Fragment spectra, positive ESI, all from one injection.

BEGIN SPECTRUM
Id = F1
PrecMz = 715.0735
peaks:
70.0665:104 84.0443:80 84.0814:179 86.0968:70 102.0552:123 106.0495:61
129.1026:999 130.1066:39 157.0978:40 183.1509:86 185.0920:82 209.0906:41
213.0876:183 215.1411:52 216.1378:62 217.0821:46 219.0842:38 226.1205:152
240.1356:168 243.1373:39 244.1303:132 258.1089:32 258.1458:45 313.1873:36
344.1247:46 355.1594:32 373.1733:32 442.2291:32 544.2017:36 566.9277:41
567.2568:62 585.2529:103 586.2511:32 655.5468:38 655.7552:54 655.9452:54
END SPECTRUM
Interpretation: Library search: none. No confident formula. By mass alone: 129.1026 C6H13N2O+, 106.0495 C3H8NO3+, 102.0552 C4H8NO2+, 86.0968 C5H12N+, 84.0814 C5H10N+, 84.0443 C4H6NO+. Retention 3.0 min.

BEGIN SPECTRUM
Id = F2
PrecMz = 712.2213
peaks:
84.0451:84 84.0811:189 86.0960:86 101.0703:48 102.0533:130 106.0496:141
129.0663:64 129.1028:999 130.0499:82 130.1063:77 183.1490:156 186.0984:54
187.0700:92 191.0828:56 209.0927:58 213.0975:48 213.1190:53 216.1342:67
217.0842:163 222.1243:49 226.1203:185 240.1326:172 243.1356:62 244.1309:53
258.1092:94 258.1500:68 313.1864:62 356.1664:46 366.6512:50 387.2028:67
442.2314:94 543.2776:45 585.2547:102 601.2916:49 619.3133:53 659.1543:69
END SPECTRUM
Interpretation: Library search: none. No confident formula. By mass alone: 130.0499 C5H8NO3+, 129.1028 C6H13N2O+, 129.0663 C5H9N2O2+, 106.0496 C3H8NO3+, 86.0960 C5H12N+, 84.0811 C5H10N+, 84.0451 C4H6NO+. Retention 2.9 min.

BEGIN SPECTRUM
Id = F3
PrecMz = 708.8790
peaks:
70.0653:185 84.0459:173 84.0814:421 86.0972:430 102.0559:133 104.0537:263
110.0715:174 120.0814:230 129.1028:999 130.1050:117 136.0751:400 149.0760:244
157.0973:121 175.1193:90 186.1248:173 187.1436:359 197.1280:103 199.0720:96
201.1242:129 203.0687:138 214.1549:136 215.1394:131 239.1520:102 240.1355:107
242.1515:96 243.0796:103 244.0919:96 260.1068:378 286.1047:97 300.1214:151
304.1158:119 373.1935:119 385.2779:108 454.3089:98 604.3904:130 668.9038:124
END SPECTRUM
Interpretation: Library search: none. No confident formula. By mass alone: 129.1028 C6H13N2O+, 120.0814 C8H10N+, 110.0715 C5H8N3+, 102.0559 C4H8NO2+, 86.0972 C5H12N+, 84.0814 C5H10N+, 70.0653 C4H8N+. Retention 4.0 min.

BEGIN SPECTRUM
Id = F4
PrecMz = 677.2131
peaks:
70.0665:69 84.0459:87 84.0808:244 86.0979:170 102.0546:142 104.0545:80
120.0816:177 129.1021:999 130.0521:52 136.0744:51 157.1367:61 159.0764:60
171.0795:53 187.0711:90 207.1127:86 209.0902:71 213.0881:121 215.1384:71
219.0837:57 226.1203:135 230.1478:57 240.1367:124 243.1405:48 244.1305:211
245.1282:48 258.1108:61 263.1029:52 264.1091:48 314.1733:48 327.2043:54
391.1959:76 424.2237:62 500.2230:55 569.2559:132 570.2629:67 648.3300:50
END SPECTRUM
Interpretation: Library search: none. No confident formula. By mass alone: 159.0764 C6H11N2O3+, 120.0816 C8H10N+, 102.0546 C4H8NO2+, 84.0808 C5H10N+. Retention 3.0 min.

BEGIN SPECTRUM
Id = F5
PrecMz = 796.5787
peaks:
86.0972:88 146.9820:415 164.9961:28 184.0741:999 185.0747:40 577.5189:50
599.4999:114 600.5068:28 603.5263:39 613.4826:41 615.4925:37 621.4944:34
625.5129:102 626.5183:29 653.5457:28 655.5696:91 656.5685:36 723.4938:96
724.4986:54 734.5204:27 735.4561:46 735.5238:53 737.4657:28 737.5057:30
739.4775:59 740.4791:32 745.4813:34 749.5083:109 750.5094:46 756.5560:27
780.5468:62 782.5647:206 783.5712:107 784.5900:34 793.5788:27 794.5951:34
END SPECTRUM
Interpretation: Tentative composition C45H81NO8P+. Retention 9.5 min.

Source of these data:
Organism: Mus musculus
Acquired on: impact
Study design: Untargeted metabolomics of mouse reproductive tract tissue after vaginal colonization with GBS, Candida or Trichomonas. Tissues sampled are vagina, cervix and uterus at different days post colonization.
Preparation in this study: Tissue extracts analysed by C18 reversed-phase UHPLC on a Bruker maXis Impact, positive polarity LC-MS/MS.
Method: C18 RP-UHPLC positive maXis Impact
Material: uterus
Treatment: Candida colonization
Keywords: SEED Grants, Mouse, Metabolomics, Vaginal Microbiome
